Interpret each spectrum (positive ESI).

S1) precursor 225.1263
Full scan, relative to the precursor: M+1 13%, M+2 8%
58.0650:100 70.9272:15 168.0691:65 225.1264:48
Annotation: Likely formula C8H20N2O3S ([M+H]+, ion C8H21N2O3S+). Estimated probability 0.71. tR 13.1 min. CE 50.

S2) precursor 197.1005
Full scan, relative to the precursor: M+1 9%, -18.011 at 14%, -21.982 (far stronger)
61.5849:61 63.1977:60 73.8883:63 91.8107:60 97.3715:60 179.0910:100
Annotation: Precursor loses H2O to 179.0910. Ion formula C6H14N4NaO2+; adduct and structure open. This scan alone may not settle the call. Much of the strong signal is not assigned to this ion. tR 13.1 min. CE 50.

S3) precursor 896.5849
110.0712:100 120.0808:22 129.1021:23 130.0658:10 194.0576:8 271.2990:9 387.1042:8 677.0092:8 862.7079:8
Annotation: Fragments with one fitting formula: 129.1021 C6H13N2O+, 120.0808 C8H10N+, 110.0712 C5H8N3+. The spectrum may be mixed. tR 13.1 min. CE 50.

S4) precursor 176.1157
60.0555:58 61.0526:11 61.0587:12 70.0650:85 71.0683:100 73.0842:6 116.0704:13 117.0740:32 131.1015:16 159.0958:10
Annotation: Fragments with one fitting formula: 116.0704 C5H10NO2+, 70.0650 C4H8N+. The spectrum may be mixed. tR 13.1 min. CE 50.

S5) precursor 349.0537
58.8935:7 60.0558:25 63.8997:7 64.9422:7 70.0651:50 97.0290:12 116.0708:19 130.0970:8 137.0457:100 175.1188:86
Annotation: [M+H]+ of C10H13N4O8P; a weak lead is Inosine-5'-monophosphate, O=c1nc[nH]c2c1ncn2C1OC(COP(=O)(O)O)C(O)C1O or something close to it. Class: Purine nucleotides. Estimated probability 0.57. The spectrum may be mixed. tR 13.1 min. CE 50.
Chance of each structure for C10H13N4O8P [M+H]+: Inosine-5'-monophosphate, O=c1nc[nH]c2c1ncn2C1OC(COP(=O)(O)O)C(O)C1O, p=0.32; O=P(O)(O)OCC1OC(Oc2ncnc3nc[nH]c23)C(O)C1O, p=0.04; Inosine 2'-phosphate, O=c1nc[nH]c2c1ncn2C1OC(CO)C(O)C1OP(=O)(O)O, p=0.04; inosine 3'-monophosphate, O=P(O)(O)OC1C(CO)OC(n2cnc3c(O)ncnc32)C1O, p=0.03; other, p=0.57

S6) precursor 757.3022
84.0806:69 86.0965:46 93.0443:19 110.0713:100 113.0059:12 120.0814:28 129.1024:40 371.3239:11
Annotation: Fragments with one fitting formula: 129.1024 C6H13N2O+, 110.0713 C5H8N3+, 93.0443 C5H5N2+, 86.0965 C5H12N+, 84.0806 C5H10N+. The spectrum may be mixed. tR 13.1 min. CE 50.

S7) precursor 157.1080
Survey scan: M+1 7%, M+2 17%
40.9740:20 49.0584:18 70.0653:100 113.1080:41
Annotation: Likely formula C6H12N4O ([M+H]+, ion C6H13N4O+). This scan alone may not settle the call. Estimated probability 0.74. tR 13.1 min. CE 50.
Chance of each structure for C6H14N4O2 [M+H-H2O]+: Arginine, NC(N)=NCCCC(N)C(=O)O, p=0.10; other, p=0.90

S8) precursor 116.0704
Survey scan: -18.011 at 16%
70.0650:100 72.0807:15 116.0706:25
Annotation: Precursor loses CO2 to 72.0807, CH2O2 to 70.0650. Ion formula C5H10NO2+; adduct and structure open. Class: Carboxylic acids and derivatives. Possibly formed in the source. Estimated probability 1.00. tR 13.1 min. CE 50.

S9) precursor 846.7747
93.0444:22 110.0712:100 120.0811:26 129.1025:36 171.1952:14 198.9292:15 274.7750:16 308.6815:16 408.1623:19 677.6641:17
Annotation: Fragments with one fitting formula: 129.1025 C6H13N2O+, 120.0811 C8H10N+, 110.0712 C5H8N3+, 93.0444 C5H5N2+. The spectrum may be mixed. tR 13.1 min. CE 50.

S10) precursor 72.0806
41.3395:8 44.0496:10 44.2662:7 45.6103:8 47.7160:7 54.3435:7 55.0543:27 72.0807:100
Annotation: Precursor loses NH3 to 55.0543, C2H4 to 44.0496. Likely formula C4H9N ([M+H]+, ion C4H10N+). tR 13.1 min. CE 50.

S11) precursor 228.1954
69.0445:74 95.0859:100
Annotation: Tentative composition C13H26NO2+. This scan alone may not settle the call. Estimated probability 0.87. tR 13.1 min. CE 50.

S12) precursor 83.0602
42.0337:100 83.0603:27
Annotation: Ion formula C4H7N2+; adduct and structure open. This scan alone may not settle the call. Estimated probability 0.98. tR 13.1 min. CE 50.

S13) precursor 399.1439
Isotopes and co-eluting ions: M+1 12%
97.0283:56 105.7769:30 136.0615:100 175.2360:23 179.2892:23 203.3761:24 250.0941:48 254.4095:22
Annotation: Ion formula C15H23N6O5S+; adduct and structure open. Class: 5'-deoxyribonucleosides. Estimated probability 1.00. tR 13.1 min. CE 50.

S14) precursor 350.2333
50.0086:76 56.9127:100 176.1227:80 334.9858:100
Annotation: Ion formula C12H29N8O4+; adduct and structure open. What was isolated is the M+1 isotope of that ion. tR 13.1 min. CE 50.

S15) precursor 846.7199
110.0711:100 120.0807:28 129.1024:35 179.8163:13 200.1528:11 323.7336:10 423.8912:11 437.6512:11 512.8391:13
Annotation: Fragments with one fitting formula: 129.1024 C6H13N2O+, 120.0807 C8H10N+, 110.0711 C5H8N3+. The spectrum may be mixed. tR 13.1 min. CE 50.

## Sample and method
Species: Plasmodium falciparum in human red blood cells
Acquired on: Thermo Orbitrap Exploris 240
Sample metadata: health: infected; strain: PfD7-GFP; dose: 41 µM; time: 8 h; material: red blood cells; chromatography: HILIC; Atlantis Premier BEH Z-HILIC (100 x 2.1mm, 1.7um)
Title: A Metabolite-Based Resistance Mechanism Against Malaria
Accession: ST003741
